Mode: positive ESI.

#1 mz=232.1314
130.0608 127
133.9862 90
144.0398 204
146.0604 125 C9H8NO+ loss of C5H10O
158.0585 191 C10H8NO+ loss of C4H10O
159.0663 999
160.0699 142
162.0533 112 C9H8NO2+ loss of C5H10
172.0727 560
175.0633 319
176.0670 144
177.0514 65
186.0905 514 C12H12NO+ loss of C2H6O
187.0974 164
188.0695 65 C11H10NO2+ loss of C3H8
201.1627 104
230.1452 85
232.1315 799 C14H18NO2+ (precursor)
Assignment: C14H18NO2+; most likely C14H17NO2 as [M+H]+. No structure assigned. Confidence 0.83. Elutes at 207 s.

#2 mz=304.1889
146.0646 45
158.0551 90
159.0673 193
160.0655 98
162.0543 63 C9H8NO2+
172.0749 89 C11H10NO+
174.0487 67
175.0620 102
176.0684 140
184.0736 160
185.0800 87
198.0899 63
210.0916 50
214.0766 45
240.1431 55
286.1804 999 C18H24NO2+ loss of H2O
287.1814 225
304.1887 251 C18H26NO3+ (precursor)
Assignment: Best ion formula, uncertain: C18H26NO3+. A better scan would help confirm this. Confidence 0.76. Elutes at 243 s.

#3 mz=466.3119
119.0859 155 C9H11+
129.0663 155
131.0872 207 C10H11+
157.0977 176
158.0820 200 C7H12NO3+
185.1276 152
199.1484 372 C15H19+
209.1335 661 C16H17+
213.1638 269 C16H21+
225.1635 176 C17H21+
227.1565 179
229.1687 172
253.1962 200 C19H25+
319.2420 513 C24H31+
337.2502 999 C24H33O+
338.2578 245
412.2847 958 C26H38NO3+ loss of 3 H2O
414.2849 293 C22H40NO6+ loss of C4H4
Assignment: Likely glycocholic acid, CC(CCC(=O)NCC(=O)O)C1CCC2C3C(O)CC4CC(O)CCC4(C)C3CC(O)C12C or a close isomer (C26H43NO6, [M+H]+). Confidence 0.75. Elutes at 215 s.

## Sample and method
Organism or sample type: Pseudomonas aeruginosa
Instrument: microTOF LC
Study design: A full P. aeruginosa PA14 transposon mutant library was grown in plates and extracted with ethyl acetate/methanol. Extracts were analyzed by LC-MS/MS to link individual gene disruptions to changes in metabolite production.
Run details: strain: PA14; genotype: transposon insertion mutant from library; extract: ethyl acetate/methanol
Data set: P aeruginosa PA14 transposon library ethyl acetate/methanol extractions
Keywords: proteomics
